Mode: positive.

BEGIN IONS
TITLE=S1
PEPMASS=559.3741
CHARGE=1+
559.373 100 C32H51N2O6+ precursor
541.363 26 C32H49N2O5+ loss of H2O
542.366 13
523.353 1
543.369 1
524.352 1
END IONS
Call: Best ion formula, uncertain: C32H51N2O6+. Retention 408 s.
Candidates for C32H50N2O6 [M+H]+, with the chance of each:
- CC1CC(C)CC(C)C(O)C(C#N)=CC=CCC(C2CCCC2C(=O)N2CCOCC2)OC(=O)CC(O)C(C)C1 (12%)
- CC1(C)CC(C(CC(=O)O)NC(=O)CON=C2C=C3CCC4C(CCC5(C)C4CCC5(C)O)C3(C)CC2)CCO1 (4%)
- none of these (84%)

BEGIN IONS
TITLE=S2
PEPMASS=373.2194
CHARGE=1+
373.217 100 C17H34NaO7+ precursor
217.104 24 C8H18NaO5+ loss of C9H16O2
355.189 2
355.153 1
327.195 1
313.179 1
313.143 1
327.158 1
341.136 1
309.185 1
355.224 1
267.137 1
309.148 1
337.178 1
295.167 1
295.132 1
253.122 1
299.164 1
285.147 1
299.128 1
271.132 1
329.172 1
337.143 1
109.064 1
231.101 1
245.953 1
255.139 1
133.100 1
END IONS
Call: Likely formula C17H34O7 ([M+Na]+, ion C17H34NaO7+). This scan alone may not settle the call. Retention 410 s.

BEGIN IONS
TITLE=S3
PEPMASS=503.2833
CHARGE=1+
503.281 100 C23H44NaO10+ precursor
89.059 14 C4H9O2+
133.086 13 C6H13O3+
485.214 2
375.177 2
123.080 2 C8H11O+
137.096 2 C9H13O+
471.198 2
151.075 2 C9H11O2+
179.106 2 C11H15O2+
173.096 2 C12H13O+
87.044 2 C4H7O2+
191.107 2 C12H15O2+
135.080 2 C9H11O+
147.079 2 C10H11O+
121.101 2 C9H13+
201.091 2 C13H13O2+
203.106 2 C13H15O2+
219.103 2
189.091 2 C12H13O2+
121.065 2 C8H9O+
149.096 2 C10H13O+
107.085 2 C8H11+
125.096 2 C8H13O+
165.091 2 C10H13O2+
235.095 1 C13H15O4+
163.075 1 C10H11O2+
243.138 1 C16H19O2+
123.117 1 C9H15+
219.139 1
207.101 1 C12H15O3+
343.159 1 C13H27O10+ loss of C10H17Na
229.121 1 C15H17O2+
326.953 1
177.113 1
137.060 1 C8H9O2+
END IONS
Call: Best ion formula, uncertain: C23H44NaO10+. Another ion of the same compound would help confirm this. Retention 411 s.

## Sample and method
Source given for the study: environmental samples
Mass spectrometer: LTQ Orbitrap Elite
Study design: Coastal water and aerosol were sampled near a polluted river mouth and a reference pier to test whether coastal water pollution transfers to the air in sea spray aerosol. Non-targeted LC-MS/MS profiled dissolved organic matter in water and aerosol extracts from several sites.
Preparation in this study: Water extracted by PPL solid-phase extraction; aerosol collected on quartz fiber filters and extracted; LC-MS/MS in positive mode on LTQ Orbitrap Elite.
Sample: setting: surf zone; latitude and longitude as deposited: 32.63 N, 117.14 W; extract: PPL solid-phase extraction; material: seawater or river water; method: LC-MS/MS positive mode, LTQ Orbitrap Elite
Data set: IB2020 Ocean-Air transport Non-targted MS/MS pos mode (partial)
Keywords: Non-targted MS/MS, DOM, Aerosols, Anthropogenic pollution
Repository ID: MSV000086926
